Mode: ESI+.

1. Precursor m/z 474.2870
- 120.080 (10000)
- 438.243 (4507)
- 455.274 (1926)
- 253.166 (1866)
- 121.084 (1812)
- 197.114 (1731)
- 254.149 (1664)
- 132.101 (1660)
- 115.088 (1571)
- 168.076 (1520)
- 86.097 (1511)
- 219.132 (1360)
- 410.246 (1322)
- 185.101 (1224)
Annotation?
By mass alone: 168.076 C7H10N3O2+, 120.080 C8H10N+. It comes off at 3.9 min.

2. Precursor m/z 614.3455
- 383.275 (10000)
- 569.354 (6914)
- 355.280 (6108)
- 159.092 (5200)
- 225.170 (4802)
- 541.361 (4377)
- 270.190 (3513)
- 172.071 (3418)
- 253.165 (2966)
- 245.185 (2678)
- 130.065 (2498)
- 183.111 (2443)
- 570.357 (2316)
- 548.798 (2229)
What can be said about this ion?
By mass alone: 159.092 C10H11N2+, 130.065 C9H8N+. It comes off at 4.0 min.

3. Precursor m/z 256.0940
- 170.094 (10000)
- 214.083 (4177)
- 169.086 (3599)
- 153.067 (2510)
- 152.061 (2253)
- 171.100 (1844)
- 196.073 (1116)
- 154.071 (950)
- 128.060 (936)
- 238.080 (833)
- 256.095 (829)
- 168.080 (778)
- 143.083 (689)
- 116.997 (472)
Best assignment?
Neutral losses: C2H2O to 214.083, C2H4O2 to 196.073, C3H2O3 to 170.094. It comes off at 4.1 min.

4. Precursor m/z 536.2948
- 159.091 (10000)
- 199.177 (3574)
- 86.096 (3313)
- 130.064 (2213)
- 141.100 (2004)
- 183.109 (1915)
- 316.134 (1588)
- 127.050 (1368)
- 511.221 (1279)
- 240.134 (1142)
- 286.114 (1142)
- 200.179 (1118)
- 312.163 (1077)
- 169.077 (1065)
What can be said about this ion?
By mass alone: 159.091 C10H11N2+, 127.050 C5H7N2O2+, 86.096 C5H12N+. It comes off at 4.2 min.

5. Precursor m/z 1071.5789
- 1071.585 (10000) C50H79N12O14+ precursor
- 940.489 (2664)
- 845.415 (1897)
- 923.463 (1801)
- 810.375 (1583)
- 159.091 (1575) C10H11N2+
- 286.114 (1544)
- 827.396 (1396)
- 941.492 (1389) C46H69N8O13+
- 659.337 (1232)
- 399.195 (1224)
- 1054.559 (1204) C50H76N11O14+
- 828.394 (1146)
- 846.409 (1124)
What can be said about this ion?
Best ion formula, uncertain: C50H79N12O14+. Confidence 0.64. It comes off at 4.2 min.

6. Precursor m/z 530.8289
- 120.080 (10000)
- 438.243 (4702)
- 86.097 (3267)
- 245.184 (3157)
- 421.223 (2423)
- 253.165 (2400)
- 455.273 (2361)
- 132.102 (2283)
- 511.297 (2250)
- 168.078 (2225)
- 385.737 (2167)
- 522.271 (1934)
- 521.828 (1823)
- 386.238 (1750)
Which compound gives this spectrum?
By mass alone: 132.102 C6H14NO2+, 120.080 C8H10N+. It comes off at 4.3 min.

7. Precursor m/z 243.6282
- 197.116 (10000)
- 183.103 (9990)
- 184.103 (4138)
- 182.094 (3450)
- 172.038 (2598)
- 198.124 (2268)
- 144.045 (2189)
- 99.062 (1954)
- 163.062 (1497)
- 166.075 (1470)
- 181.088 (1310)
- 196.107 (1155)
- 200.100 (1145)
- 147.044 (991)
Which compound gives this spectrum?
Unassigned. It comes off at 4.6 min.

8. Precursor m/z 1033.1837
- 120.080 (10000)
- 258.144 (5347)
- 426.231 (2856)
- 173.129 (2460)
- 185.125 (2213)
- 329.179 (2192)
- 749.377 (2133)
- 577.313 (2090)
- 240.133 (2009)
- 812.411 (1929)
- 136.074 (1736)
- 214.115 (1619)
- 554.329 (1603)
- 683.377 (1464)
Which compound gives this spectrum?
By mass alone: 120.080 C8H10N+. It comes off at 5.1 min.

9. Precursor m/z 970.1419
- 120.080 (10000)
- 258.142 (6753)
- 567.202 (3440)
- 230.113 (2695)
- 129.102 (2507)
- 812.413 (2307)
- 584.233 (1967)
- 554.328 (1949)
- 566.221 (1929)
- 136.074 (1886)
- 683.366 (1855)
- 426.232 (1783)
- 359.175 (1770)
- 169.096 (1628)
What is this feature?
By mass alone: 129.102 C6H13N2O+, 120.080 C8H10N+. It comes off at 5.2 min.

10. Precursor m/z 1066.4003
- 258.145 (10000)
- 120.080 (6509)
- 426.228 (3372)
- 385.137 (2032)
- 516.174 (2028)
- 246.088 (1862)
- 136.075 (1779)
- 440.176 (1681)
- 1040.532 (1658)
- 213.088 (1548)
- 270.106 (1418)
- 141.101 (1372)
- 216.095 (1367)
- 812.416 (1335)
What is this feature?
By mass alone: 120.080 C8H10N+. It comes off at 5.2 min.

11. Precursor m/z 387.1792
- 105.070 (10000) C8H9+
- 121.064 (1765) C8H9O+
- 119.049 (834) C8H7O+
- 103.053 (652)
- 106.071 (635)
- 289.078 (464)
- 175.164 (457)
- 155.020 (405)
- 101.062 (384)
- 331.209 (377)
- 235.117 (367)
- 91.105 (363)
- 130.061 (342)
- 108.087 (335)
What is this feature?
Ion C22H27O6+, likely [M+H]+ of C22H26O6; structure open. This scan alone may not settle the call. Confidence 0.74. It comes off at 5.2 min.
Candidates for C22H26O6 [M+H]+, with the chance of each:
  Cc1ccc(C2OC3COC(c4ccc(C)cc4)OC3C(C(O)CO)O2)cc1 0.33
  not listed 0.67

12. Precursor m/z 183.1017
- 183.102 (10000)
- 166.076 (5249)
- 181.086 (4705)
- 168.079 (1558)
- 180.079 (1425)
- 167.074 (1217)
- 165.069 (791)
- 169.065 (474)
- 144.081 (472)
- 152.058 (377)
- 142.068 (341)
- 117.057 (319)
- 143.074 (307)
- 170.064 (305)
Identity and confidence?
Best ion formula, uncertain: C10H15O3+. Possibly formed in the source. It comes off at 5.3 min.

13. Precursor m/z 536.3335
- 184.073 (10000) C5H15NO4P+
- 518.324 (1710) C26H49NO7P+
- 104.108 (1101) C5H14NO+
- 185.074 (522)
- 519.324 (515)
- 124.999 (386)
- 258.112 (373)
- 500.310 (345)
Identity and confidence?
Ion C26H51NO8P+, likely [M+H]+ of C26H50NO8P; structure open. Class: Glycerophospholipids. Confidence 0.79. It comes off at 5.3 min.

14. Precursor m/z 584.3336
- 184.072 (10000) C9H12O4+•
- 104.106 (1893) C5H14NO+
- 566.320 (1108) C30H49NO7P+
- 125.001 (745)
- 185.074 (555)
- 258.109 (541) C8H21NO6P+
- 523.243 (372)
- 548.312 (327)
- 476.007 (304)
- 393.992 (266)
- 567.323 (264)
- 163.092 (222)
- 255.160 (214)
- 362.974 (214)
Identity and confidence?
A weak lead: PC 22:5, C30H50NO8P, [M+H]+. This scan alone may not settle the call. Confidence 0.54. It comes off at 5.4 min.

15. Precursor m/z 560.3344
- 184.073 (10000) C5H15NO4P+
- 542.325 (2141) C28H49NO7P+
- 104.107 (1051) C5H14NO+
- 124.997 (686)
- 524.313 (573) C28H47NO6P+
- 185.077 (443)
- 544.332 (426)
- 258.115 (373)
- 543.339 (299)
- 501.266 (256)
- 525.337 (256)
- 105.103 (246)
- 337.105 (238)
- 249.100 (221)
Which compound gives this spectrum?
Ion C28H51NO8P+, likely [M+H]+ of C28H50NO8P; structure open. Class: Glycerophospholipids. Confidence 0.94. It comes off at 5.5 min.

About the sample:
Sample origin: Mus musculus
MS platform: impact
Method: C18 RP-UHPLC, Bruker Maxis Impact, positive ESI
Extract: methanol-water (1:1)
Material: caecum tissue
Health: colorectal cancer
Title: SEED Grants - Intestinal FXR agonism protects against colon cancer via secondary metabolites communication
